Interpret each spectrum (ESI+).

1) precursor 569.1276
82.0330  4.7
82.9240  6.1
126.9483  5.4
217.1404  5.4
321.0744  54.0
380.3752  5.6
483.1267  30.8 <C23H24NaO10+ loss of C3H2O3>
525.1363  87.3 <C25H26NaO11+ loss of CO2>
569.1309  100.0 <precursor>
Assignment: [M+Na]+ of C26H26O13; probably 6''-O-Malonylwistin, COc1ccc(-c2coc3cc(OC4OC(COC(=O)CC(=O)O)C(O)C(O)C4O)c(OC)cc3c2=O)cc1 or a near isomer. Confidence 0.83. Eluted at 5.7 min.
Possible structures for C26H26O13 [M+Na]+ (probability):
- 0.17 6''-O-Malonylwistin, COc1ccc(-c2coc3cc(OC4OC(COC(=O)CC(=O)O)C(O)C(O)C4O)c(OC)cc3c2=O)cc1
- 0.83 none of these

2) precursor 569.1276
321.0733  100.0 <C17H14NaO5+>
483.1261  8.0 <C23H24NaO10+ loss of C3H2O3>
525.1371  61.7 <C25H26NaO11+ loss of CO2>
569.1276  35.7 <precursor>
Assignment: [M+Na]+ of C26H26O13; probably 6''-O-Malonylwistin, COc1ccc(-c2coc3cc(OC4OC(COC(=O)CC(=O)O)C(O)C(O)C4O)c(OC)cc3c2=O)cc1 or a near isomer. Confidence 0.84. Eluted at 5.7 min.
Possible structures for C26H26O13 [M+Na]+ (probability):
- 0.17 6''-O-Malonylwistin, COc1ccc(-c2coc3cc(OC4OC(COC(=O)CC(=O)O)C(O)C(O)C4O)c(OC)cc3c2=O)cc1
- 0.83 none of these

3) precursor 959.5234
71.0498  13.3 <C4H7O+>
85.0289  28.3 <C4H5O2+>
109.1014  11.6 <C8H13+>
129.0547  14.9 <C6H9O3+>
141.0181  14.8 <C6H5O4+>
177.1633  11.2 <C13H21+>
187.1480  18.1 <C14H19+>
189.1637  12.4 <C14H21+>
191.1795  15.8 <C14H23+>
201.1648  13.9 <C15H21+>
203.1792  15.1 <C15H23+>
205.1588  12.7 <C14H21O+>
215.1790  16.0 <C16H23+>
219.1740  14.6 <C15H23O+>
233.1901  14.6 <C16H25O+>
287.2367  10.0 <C20H31O+>
363.3026  10.5
403.3374  11.4 <C30H43+>
421.3462  85.7 <C30H45O+>
439.3566  100.0 <C30H47O2+>
457.3662  17.5 <C30H49O3+>
615.3892  14.0 <C36H55O8+>
Assignment: Tentatively soyasaponin A3, CC1OC(OC2C(OC3C(OC4CCC5(C)C(CCC6(C)C5CC=C5C7CC(C)(C)C(O)C(O)C7(C)CCC56C)C4(C)CO)OC(C(=O)O)C(O)C3O)OC(CO)C(O)C2O)C(O)C(O)C1O or a related isomer (C48H78O19, [M+H]+). Confidence 0.52. Eluted at 5.8 min.
Possible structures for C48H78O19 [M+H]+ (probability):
- 0.20 CC1OC(OC2C(OC3C(OC4CCC5(C)C(CCC6(C)C5CC=C5C7CC(C)(CO)CC(O)C7(C)CCC56C)C4(C)CO)OC(C(=O)O)C(O)C3O)OC(CO)C(O)C2O)C(O)C(O)C1O
- 0.10 soyasaponin A3, CC1OC(OC2C(OC3C(OC4CCC5(C)C(CCC6(C)C5CC=C5C7CC(C)(C)C(O)C(O)C7(C)CCC56C)C4(C)CO)OC(C(=O)O)C(O)C3O)OC(CO)C(O)C2O)C(O)C(O)C1O
- 0.70 none of these

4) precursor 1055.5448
85.0289  14.4 <C4H5O2+>
95.0861  15.4 <C7H11+>
101.0234  8.1 <C4H5O3+>
109.1015  9.3 <C8H13+>
121.1010  7.0 <C9H13+>
135.1168  8.6 <C10H15+>
145.0496  100.0 <C6H9O4+>
161.1322  8.6 <C12H17+>
163.1486  7.7 <C12H19+>
175.1482  9.2 <C13H19+>
177.1639  16.9 <C13H21+>
187.1479  6.7 <C14H19+>
189.1640  12.3 <C14H21+>
191.1790  7.5 <C14H23+>
201.1638  14.5 <C15H21+>
203.1786  15.2 <C15H23+>
205.1591  8.1 <C14H21O+>
217.1957  20.4 <C16H25+>
405.3509  16.8 <C30H45+>
423.3620  59.9 <C30H47O+>
441.3746  6.6 <C30H49O2+>
1055.5381  8.0 <precursor>
Assignment: Tentative composition C53H83O21+. Another ion of the same compound would help confirm this. Confidence 0.71. Eluted at 5.9 min.

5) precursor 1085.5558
85.0290  14.6 <C4H5O2+>
95.0860  8.4 <C7H11+>
101.0237  6.3 <C4H5O3+>
127.0391  7.5 <C6H7O3+>
135.1169  7.0 <C10H15+>
141.0184  19.6 <C6H5O4+>
145.0496  100.0 <C6H9O4+>
163.0601  10.3 <C6H11O5+>
177.1636  7.1 <C13H21+>
189.1638  8.0 <C14H21+>
191.1788  6.6 <C14H23+>
201.1630  11.6 <C15H21+>
203.1794  10.6 <C15H23+>
205.1581  7.1 <C14H21O+>
217.1948  24.6 <C16H25+>
295.2432  6.1 <C22H31+>
365.3190  8.1 <C27H41+>
405.3512  21.3 <C30H45+>
423.3616  73.7 <C30H47O+>
449.7820  6.2
581.3876  7.5
746.1951  7.4
Assignment: Tentatively CC1=C(O)C(=O)CC(OC2CC(C)(C)CC3C4=CCC5C6(C)CCC(OC7OC(C(=O)O)C(O)C(O)C7OC7OC(CO)C(O)C(O)C7OC7OC(CO)C(O)C(O)C7O)C(C)(CO)C6CCC5(C)C4(C)CCC23C)O1 or a related isomer (C54H84O22, [M+H]+). Confidence 0.50. Eluted at 6.0 min.

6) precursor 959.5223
71.0500  11.6 <C4H7O+>
85.0290  29.3 <C4H5O2+>
127.0391  12.4 <C6H7O3+>
129.0551  11.9 <C6H9O3+>
141.0182  21.8 <C6H5O4+>
149.1336  10.8 <C11H17+>
163.0592  11.5
177.1630  9.8 <C13H21+>
189.1634  11.6 <C14H21+>
191.1799  12.4 <C14H23+>
201.1634  10.6 <C15H21+>
203.1796  13.3 <C15H23+>
205.1584  14.3 <C14H21O+>
219.1738  15.6 <C15H23O+>
233.1903  10.7 <C16H25O+>
381.3144  9.8 <C27H41O+>
403.3343  10.6 <C30H43+>
409.3472  13.7 <C29H45O+>
421.3465  100.0 <C30H45O+>
439.3574  78.1 <C30H47O2+>
457.3697  32.5 <C30H49O3+>
597.3757  14.0
Assignment: Tentatively soyasaponin A3, CC1OC(OC2C(OC3C(OC4CCC5(C)C(CCC6(C)C5CC=C5C7CC(C)(C)C(O)C(O)C7(C)CCC56C)C4(C)CO)OC(C(=O)O)C(O)C3O)OC(CO)C(O)C2O)C(O)C(O)C1O or a related isomer (C48H78O19, [M+H]+). Confidence 0.52. Eluted at 6.0 min.
Possible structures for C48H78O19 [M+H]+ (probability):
- 0.20 CC1OC(OC2C(OC3C(OC4CCC5(C)C(CCC6(C)C5CC=C5C7CC(C)(CO)CC(O)C7(C)CCC56C)C4(C)CO)OC(C(=O)O)C(O)C3O)OC(CO)C(O)C2O)C(O)C(O)C1O
- 0.10 soyasaponin A3, CC1OC(OC2C(OC3C(OC4CCC5(C)C(CCC6(C)C5CC=C5C7CC(C)(C)C(O)C(O)C7(C)CCC56C)C4(C)CO)OC(C(=O)O)C(O)C3O)OC(CO)C(O)C2O)C(O)C(O)C1O
- 0.70 none of these

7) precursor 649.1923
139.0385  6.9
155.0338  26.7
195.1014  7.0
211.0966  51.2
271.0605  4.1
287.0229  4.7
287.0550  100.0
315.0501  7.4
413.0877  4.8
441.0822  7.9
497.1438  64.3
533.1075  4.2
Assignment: Candidate ion formulas, none certain: C34H33O13+ (score 0.71, explains 89%). Top candidate: [M+H]+ of C34H32O13. Assuming C34H33O13+: fragment formulas: 533.1075 C28H21O11+, 497.1438 C26H25O10+, 441.0822 C22H17O10+, 413.0877 C21H17O9+, 315.0501 C16H11O7+, 287.0550 C15H11O6+, 271.0605 C15H11O5+, 211.0966 C11H15O4+, 195.1014 C11H15O3+, 155.0338 C7H7O4+, 139.0385 C7H7O3+. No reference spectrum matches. Eluted at 6.1 min.

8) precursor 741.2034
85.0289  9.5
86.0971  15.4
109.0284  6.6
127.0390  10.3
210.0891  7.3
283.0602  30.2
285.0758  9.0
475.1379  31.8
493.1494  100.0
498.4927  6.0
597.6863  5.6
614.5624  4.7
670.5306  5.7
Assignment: Fragments with one fitting formula: 127.0390 C6H7O3+, 109.0284 C6H5O2+, 86.0971 C5H12N+, 85.0289 C4H5O2+. Possible markers: 86.0971 (leucine or isoleucine immonium). No confident formula. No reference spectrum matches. Eluted at 6.1 min.

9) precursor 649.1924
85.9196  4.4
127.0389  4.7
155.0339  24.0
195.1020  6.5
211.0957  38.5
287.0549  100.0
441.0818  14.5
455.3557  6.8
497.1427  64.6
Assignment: Candidate ion formulas, none certain: C34H33O13+ (score 0.53, explains 89%); C22H37N2O20+ (score 0.16, explains 89%). Top candidate: [M+H]+ of C34H32O13. Assuming C34H33O13+: peaks explained: 497.1427 C26H25O10+, 441.0818 C22H17O10+, 287.0549 C15H11O6+, 211.0957 C11H15O4+, 195.1020 C11H15O3+, 155.0339 C7H7O4+, 127.0389 C6H7O3+. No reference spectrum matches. Eluted at 6.1 min.

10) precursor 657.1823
82.9127  4.6
365.1384  100.0 <C22H21O5+>
381.1326  24.7 <C22H21O6+>
391.1170  13.9 <C23H19O6+>
393.1329  71.0 <C23H21O6+>
409.1278  50.4 <C23H21O7+>
Assignment: Tentative composition C32H33O15+. Confidence 0.68. Eluted at 6.1 min.

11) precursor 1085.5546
85.0291  10.7 <C4H5O2+>
95.0861  7.6 <C7H11+>
101.0240  8.1 <C4H5O3+>
109.1013  5.3 <C8H13+>
127.0390  13.3 <C6H7O3+>
141.0184  9.0 <C6H5O4+>
145.0494  100.0 <C6H9O4+>
163.0602  6.1 <C6H11O5+>
175.1485  6.3 <C13H19+>
177.1642  7.9 <C13H21+>
189.1641  8.0 <C14H21+>
191.1801  5.9 <C14H23+>
201.1641  8.4 <C15H21+>
203.1794  13.8 <C15H23+>
205.1582  6.1 <C14H21O+>
205.1949  5.5 <C15H25+>
217.1952  15.8 <C16H25+>
365.3210  9.2 <C27H41+>
405.3503  20.0 <C30H45+>
423.3618  74.8 <C30H47O+>
441.3746  5.8 <C30H49O2+>
599.3949  6.3 <C36H55O7+>
Assignment: Tentatively CC1=C(O)C(=O)CC(OC2CC(C)(C)CC3C4=CCC5C6(C)CCC(OC7OC(C(=O)O)C(O)C(O)C7OC7OC(CO)C(O)C(O)C7OC7OC(CO)C(O)C(O)C7O)C(C)(CO)C6CCC5(C)C4(C)CCC23C)O1 or a related isomer (C54H84O22, [M+H]+). Confidence 0.51. Eluted at 6.2 min.

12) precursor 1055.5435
85.0290  15.1 <C4H5O2+>
95.0859  11.2 <C7H11+>
101.0236  10.0 <C4H5O3+>
109.1012  7.2 <C8H13+>
127.0392  7.8 <C6H7O3+>
141.0184  12.3 <C6H5O4+>
145.0496  100.0 <C6H9O4+>
145.1015  6.6 <C11H13+>
149.1324  7.8 <C11H17+>
161.1326  7.4 <C12H17+>
177.1638  12.3 <C13H21+>
187.1480  8.9 <C14H19+>
189.1636  11.3 <C14H21+>
191.1792  6.7 <C14H23+>
201.1630  7.7 <C15H21+>
203.1796  11.6 <C15H23+>
205.1588  10.0 <C14H21O+>
205.1956  7.0 <C15H25+>
217.1948  18.6 <C16H25+>
365.3199  6.7
405.3529  19.3 <C30H45+>
423.3618  57.2
Assignment: Ion C51H84NaO21+, likely [M+Na]+ of C51H84O21; structure open. Another ion of the same compound would help confirm this. Confidence 0.81. Eluted at 6.2 min.

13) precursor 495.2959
67.0550  12.7 <C5H7+>
81.0704  31.6 <C6H9+>
95.0860  10.3 <C7H11+>
105.0703  17.3 <C8H9+>
107.0859  14.1 <C8H11+>
119.0856  14.6 <C9H11+>
121.1014  18.8 <C9H13+>
123.1171  29.9 <C9H15+>
127.0759  8.9 <C7H11O2+>
147.1169  100.0 <C11H15+>
165.1276  53.5 <C11H17O+>
229.1441  9.3 <C12H21O4+>
267.1593  58.1 <C15H23O4+>
291.1258  11.3
331.1585  13.4
349.1707  14.1
367.2274  13.3 <C24H31O3+>
431.1445  16.4
441.2645  22.2 <C27H37O5+ loss of 3 H2O>
459.2751  15.2 <C27H39O6+ loss of 2 H2O>
477.2839  22.2 <C27H41O7+ loss of H2O>
495.2935  76.1 <precursor>
Assignment: Tentative composition C27H43O8+. Another ion of the same compound would help confirm this. Confidence 0.62. Eluted at 6.3 min.

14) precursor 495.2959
81.0705  28.8 <C6H9+>
93.0700  8.9 <C7H9+>
105.0701  15.3 <C8H9+>
107.0859  11.9 <C8H11+>
119.0859  15.1 <C9H11+>
121.1013  21.8 <C9H13+>
123.1171  32.9 <C9H15+>
147.1168  100.0 <C11H15+>
165.1274  61.4 <C11H17O+>
183.1377  9.7 <C11H19O2+>
229.1436  10.9 <C12H21O4+>
267.1589  86.9 <C15H23O4+>
267.1853  9.2
291.1259  12.6
331.1594  13.2
333.0599  9.3
336.6536  7.0
349.1685  16.7
431.1459  12.0
441.2605  7.6
477.2846  12.5 <C27H41O7+ loss of H2O>
495.2967  71.6 <precursor>
Assignment: Tentative composition C27H43O8+. Another ion of the same compound would help confirm this. Confidence 0.54. Eluted at 6.4 min.

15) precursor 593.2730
119.0858  5.4 <C9H11+>
129.0546  5.9 <C6H9O3+>
133.1015  5.2 <C10H13+>
135.1165  4.5 <C10H15+>
155.0103  7.5 <C3H8O5P+>
159.1165  4.9 <C12H15+>
161.1320  8.1 <C12H17+>
173.1328  4.3 <C13H17+>
175.1485  6.5 <C13H19+>
215.1793  4.2 <C16H23+>
217.1948  6.2 <C16H25+>
241.1952  35.0 <C18H25+>
259.2057  27.6 <C18H27O+>
261.0367  5.9 <C6H14O9P+>
315.2327  7.5 <C21H31O2+>
333.2421  100.0 <C21H33O3+>
335.0738  11.2 <C9H20O11P+>
Assignment: Likely the lipid LPI 18:4 (C27H45O12P, [M+H]+). Confidence 0.83. Eluted at 6.4 min.

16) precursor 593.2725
121.1014  5.2 <C9H13+>
133.1012  7.0 <C10H13+>
147.1167  5.9 <C11H15+>
149.1329  4.6 <C11H17+>
155.0104  7.5 <C3H8O5P+>
159.1163  4.6 <C12H15+>
161.1326  6.1 <C12H17+>
171.1169  5.8 <C13H15+>
173.0203  5.0 <C3H10O6P+>
173.1326  6.1 <C13H17+>
175.1478  10.0 <C13H19+>
217.1953  5.5 <C16H25+>
241.1947  30.1 <C18H25+>
243.2105  4.8 <C18H27+>
259.2059  23.4 <C18H27O+>
261.0369  6.9 <C6H14O9P+>
315.2315  9.5 <C21H31O2+>
333.2422  100.0 <C21H33O3+>
335.0746  8.7 <C9H20O11P+>
413.2049  5.6
Assignment: Likely the lipid LPI 18:4 (C27H45O12P, [M+H]+). Confidence 0.83. Eluted at 6.4 min.

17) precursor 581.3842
95.0862  31.5 <C7H11+>
107.0857  14.8 <C8H11+>
109.1015  21.8 <C8H13+>
121.1016  13.7 <C9H13+>
133.1012  17.1 <C10H13+>
135.1169  18.5 <C10H15+>
149.1327  19.3 <C11H17+>
163.1479  17.5 <C12H19+>
175.1483  17.4 <C13H19+>
177.1635  24.8 <C13H21+>
189.1634  26.5 <C14H21+>
201.1634  31.1 <C15H21+>
203.1794  29.7 <C15H23+>
215.1795  24.9 <C16H23+>
217.1951  15.7 <C16H25+>
229.1956  21.1 <C17H25+>
241.1957  14.7 <C18H25+>
243.2110  23.3 <C18H27+>
255.2113  13.3 <C19H27+>
257.2256  13.2 <C19H29+>
405.3509  25.4 <C30H45+>
581.3872  100.0 <precursor>
Assignment: Tentative composition C36H53O6+. Confidence 0.78. Eluted at 6.4 min.

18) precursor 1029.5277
85.0290  21.4 <C4H5O2+>
95.0859  6.0 <C7H11+>
109.1017  6.8 <C8H13+>
129.0546  8.9 <C6H9O3+>
141.0181  17.0 <C6H5O4+>
147.0651  5.5 <C6H11O4+>
149.1327  4.5 <C11H17+>
159.0287  4.4 <C6H7O5+>
163.0600  5.0 <C6H11O5+>
163.1482  4.6 <C12H19+>
177.1636  8.1 <C13H21+>
189.1637  7.0 <C14H21+>
201.1636  9.3 <C15H21+>
203.1793  14.7 <C15H23+>
217.1948  9.4 <C16H25+>
229.1946  5.2 <C17H25+>
243.2113  4.6 <C18H27+>
365.3191  8.3 <C27H41+>
405.3513  23.7 <C30H45+>
423.3620  100.0 <C30H47O+>
581.3818  7.8 <C36H53O6+>
599.3957  5.9 <C36H55O7+>
Assignment: [M+H]+ of C51H80O21; probably Pisumsaponin I, CC1OC(OC2C(OC3C(OC4CCC5(C)C(CCC6(C)C5CC=C5C7CC(C)(C)CC(OC(=O)CC(=O)O)C7(C)CCC56C)C4(C)CO)OC(C(=O)O)C(O)C3O)OC(CO)C(O)C2O)C(O)C(O)C1O or a near isomer. Confidence 0.84. Eluted at 6.4 min.
Possible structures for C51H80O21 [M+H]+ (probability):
- 0.08 Pisumsaponin I, CC1OC(OC2C(OC3C(OC4CCC5(C)C(CCC6(C)C5CC=C5C7CC(C)(C)CC(OC(=O)CC(=O)O)C7(C)CCC56C)C4(C)CO)OC(C(=O)O)C(O)C3O)OC(CO)C(O)C2O)C(O)C(O)C1O
- 0.06 3-(4'O-Malonyl)Rha(1-2)Gal(1-2)GluA-Soyasaponenol B( NMR), CC1OC(OC2C(OC3C(OC4CCC5(C)C(CCC6(C)C5CC=C5C7CC(C)(C)CC(O)C7(C)CCC56C)C4(C)CO)OC(C(=O)O)C(O)C3O)OC(CO)C(O)C2O)C(O)C(O)C1OC(=O)CC(=O)O
- 0.86 none of these

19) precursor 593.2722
81.0705  4.5 <C6H9+>
98.9846  6.5 <H4O4P+>
121.1012  4.4 <C9H13+>
133.1016  4.5 <C10H13+>
147.1168  6.0 <C11H15+>
155.0107  10.7 <C3H8O5P+>
161.1324  11.5 <C12H17+>
173.0209  5.8 <C3H10O6P+>
173.1328  5.5 <C13H17+>
175.1481  6.7 <C13H19+>
217.1956  5.9 <C16H25+>
231.2111  4.4 <C17H27+>
241.1950  40.6 <C18H25+>
259.2056  30.2 <C18H27O+>
261.0372  5.5 <C6H14O9P+>
275.2006  5.3 <C18H27O2+>
315.2315  7.1 <C21H31O2+>
317.0637  5.8 <C9H18O10P+>
333.2423  100.0 <C21H33O3+>
335.0742  8.6 <C9H20O11P+>
413.2090  6.5 <C21H34O6P+>
575.2623  6.8 <C27H44O11P+ loss of H2O>
Assignment: Likely the lipid LPI 18:4 (C27H45O12P, [M+H]+). Confidence 0.83. Eluted at 6.4 min.

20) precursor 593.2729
131.0857  5.1 <C10H11+>
133.1015  5.1 <C10H13+>
135.1169  5.1 <C10H15+>
145.1012  4.3 <C11H13+>
147.1167  6.9 <C11H15+>
149.1324  4.5 <C11H17+>
155.0104  11.8 <C3H8O5P+>
159.1168  7.5 <C12H15+>
161.1324  11.2 <C12H17+>
171.1160  4.4 <C13H15+>
173.1326  6.1 <C13H17+>
175.1484  8.1 <C13H19+>
185.1322  4.7 <C14H17+>
217.1942  5.9 <C16H25+>
241.1946  38.8 <C18H25+>
259.2056  30.2 <C18H27O+>
261.0365  6.2 <C6H14O9P+>
315.2308  12.9 <C21H31O2+>
333.2422  100.0 <C21H33O3+>
335.0730  9.7 <C9H20O11P+>
413.2084  6.0 <C21H34O6P+>
575.2598  9.0 <C27H44O11P+ loss of H2O>
Assignment: Likely the lipid LPI 18:4 (C27H45O12P, [M+H]+). Confidence 0.83. Eluted at 6.5 min.

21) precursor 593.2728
98.9847  5.5 <H4O4P+>
119.0857  6.2 <C9H11+>
121.1014  4.3 <C9H13+>
129.0549  4.5 <C6H9O3+>
133.1013  6.3 <C10H13+>
147.1172  6.4 <C11H15+>
155.0104  13.0 <C3H8O5P+>
159.1164  6.3 <C12H15+>
161.1325  12.7 <C12H17+>
173.1330  5.4 <C13H17+>
175.1485  10.9 <C13H19+>
231.2116  4.9 <C17H27+>
241.1951  43.1 <C18H25+>
243.2115  5.6 <C18H27+>
259.2059  34.0 <C18H27O+>
261.0372  5.9 <C6H14O9P+>
275.2012  4.9 <C18H27O2+>
315.2319  8.9 <C21H31O2+>
317.0622  4.9 <C9H18O10P+>
333.2425  100.0 <C21H33O3+>
335.0746  8.4 <C9H20O11P+>
575.2598  4.7 <C27H44O11P+ loss of H2O>
Assignment: Likely the lipid LPI 18:4 (C27H45O12P, [M+H]+). Confidence 0.83. Eluted at 6.5 min.

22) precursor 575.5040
57.0707  14.9 <C4H9+>
67.0549  20.4 <C5H7+>
69.0706  9.6 <C5H9+>
71.0863  16.2 <C5H11+>
81.0705  41.2 <C6H9+>
83.0862  14.4 <C6H11+>
85.1017  13.9 <C6H13+>
95.0860  40.3 <C7H11+>
97.1018  8.1 <C7H13+>
109.1016  25.4 <C8H13+>
121.1009  7.1 <C9H13+>
123.1171  18.7 <C9H15+>
137.1322  11.9 <C10H17+>
147.1169  6.4 <C11H15+>
155.0104  7.0
239.2369  12.0 <C16H31O+>
241.1948  7.0 <C18H25+>
245.2268  5.8 <C18H29+>
259.2049  10.7 <C18H27O+>
263.2368  9.1 <C18H31O+>
568.8242  5.6
575.5024  100.0 <precursor>
Assignment: Ion C37H67O4+, likely [M+H-H2O]+ of C37H68O5; structure open. Confidence 0.83. Eluted at 6.5 min.

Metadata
Organism or sample type: Parryella filifolia
MS platform: Orbitrap Fusion
Setting: botanical garden, adult live plants
Study: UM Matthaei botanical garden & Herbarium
Keywords: Plant peptides
